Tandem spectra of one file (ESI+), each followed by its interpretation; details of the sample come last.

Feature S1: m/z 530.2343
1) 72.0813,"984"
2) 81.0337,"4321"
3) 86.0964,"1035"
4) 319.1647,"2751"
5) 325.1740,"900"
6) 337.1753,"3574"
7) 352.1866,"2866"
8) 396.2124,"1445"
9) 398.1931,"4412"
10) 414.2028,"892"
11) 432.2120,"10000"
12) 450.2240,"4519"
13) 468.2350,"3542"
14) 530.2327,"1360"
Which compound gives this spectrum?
Candidate ion formulas, none certain: C23H36N3O11+ (score 0.10, explains 94%). Mass differences fit C5H8O4 to 398.1931. Low-mass fragments fit 86.0964 C5H12N+, 81.0337 C5H5O+, 72.0813 C4H10N+. Elutes at 136 s.

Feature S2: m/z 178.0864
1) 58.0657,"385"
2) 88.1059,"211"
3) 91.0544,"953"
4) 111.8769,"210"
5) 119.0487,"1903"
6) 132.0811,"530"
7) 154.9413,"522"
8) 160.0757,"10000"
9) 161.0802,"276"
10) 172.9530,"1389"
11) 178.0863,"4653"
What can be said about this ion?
[M+H]+ of C10H11NO2, probably 5-Hydroxytryptophol, OCCc1c[nH]c2ccc(O)cc12. Confidence 0.74. Elutes at 70 s.
Chance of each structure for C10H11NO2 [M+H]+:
- 5-Hydroxytryptophol, OCCc1c[nH]c2ccc(O)cc12 (0.74)
- not listed (0.26)
Peak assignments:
- 91.0544: C7H7+ (C3H5NO2 lost)
- 119.0487: C8H7O+ (C2H5NO lost)
- 132.0811: C9H10N+ (CH2O2 lost)
- 160.0757: C10H10NO+ (H2O lost)
- 178.0863: C10H12NO2+ (precursor)

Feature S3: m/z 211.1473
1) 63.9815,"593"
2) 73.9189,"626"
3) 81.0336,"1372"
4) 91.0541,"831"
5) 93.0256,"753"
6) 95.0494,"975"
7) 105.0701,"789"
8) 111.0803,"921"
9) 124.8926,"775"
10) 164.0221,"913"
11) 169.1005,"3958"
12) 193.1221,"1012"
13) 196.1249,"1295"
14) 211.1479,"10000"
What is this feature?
Ion formula C16H19+; adduct and structure open. A better scan would help confirm this. Elutes at 309 s.

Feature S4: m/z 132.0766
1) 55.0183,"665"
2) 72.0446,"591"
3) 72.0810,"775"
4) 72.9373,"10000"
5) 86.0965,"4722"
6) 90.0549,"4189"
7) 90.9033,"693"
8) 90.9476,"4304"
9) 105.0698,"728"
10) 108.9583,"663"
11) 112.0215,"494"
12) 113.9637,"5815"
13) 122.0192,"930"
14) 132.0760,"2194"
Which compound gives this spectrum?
Ion formula C4H10N3O2+; adduct and structure open. Much of the strong signal is not assigned to this ion. Elutes at 45 s.

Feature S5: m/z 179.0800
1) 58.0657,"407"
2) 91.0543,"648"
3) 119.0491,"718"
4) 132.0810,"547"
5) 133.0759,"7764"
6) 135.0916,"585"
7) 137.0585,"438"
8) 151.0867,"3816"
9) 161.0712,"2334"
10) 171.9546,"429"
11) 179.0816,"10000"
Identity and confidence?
Low-mass fragments fit 151.0867 C8H11N2O+, 135.0916 C8H11N2+, 133.0759 C8H9N2+, 132.0810 C9H10N+, 91.0543 C7H7+, 58.0657 C3H8N+. Elutes at 55 s.

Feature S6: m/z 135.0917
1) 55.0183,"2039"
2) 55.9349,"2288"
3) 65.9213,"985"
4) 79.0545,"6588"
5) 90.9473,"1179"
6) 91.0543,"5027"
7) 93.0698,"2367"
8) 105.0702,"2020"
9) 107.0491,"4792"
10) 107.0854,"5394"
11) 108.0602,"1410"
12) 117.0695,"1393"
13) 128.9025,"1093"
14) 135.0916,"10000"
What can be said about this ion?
Ion formula C8H11N2+; adduct and structure open. Elutes at 126 s.

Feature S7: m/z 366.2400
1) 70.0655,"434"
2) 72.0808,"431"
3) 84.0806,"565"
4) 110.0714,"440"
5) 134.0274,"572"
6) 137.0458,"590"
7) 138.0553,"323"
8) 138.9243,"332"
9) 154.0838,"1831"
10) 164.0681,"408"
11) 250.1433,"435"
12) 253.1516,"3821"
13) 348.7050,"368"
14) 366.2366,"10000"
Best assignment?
Low-mass fragments fit 138.0553 C7H8NO2+, 137.0458 C5H5N4O+, 110.0714 C5H8N3+, 84.0806 C5H10N+, 72.0808 C4H10N+, 70.0655 C4H8N+. Elutes at 167 s.

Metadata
Organism: Mus musculus
Acquired on: Q Exactive
Sample: sleep: sleep deprivation; extract: methanol-water (1:1); treatment: BBS (control); strain: C57BL/6N; material: stool; time: necropsy; latitude and longitude as deposited: 42.06 N, 87.67 W; method: C18 reverse phase, positive mode, Q Exactive
Project: ONR Primary - Stool
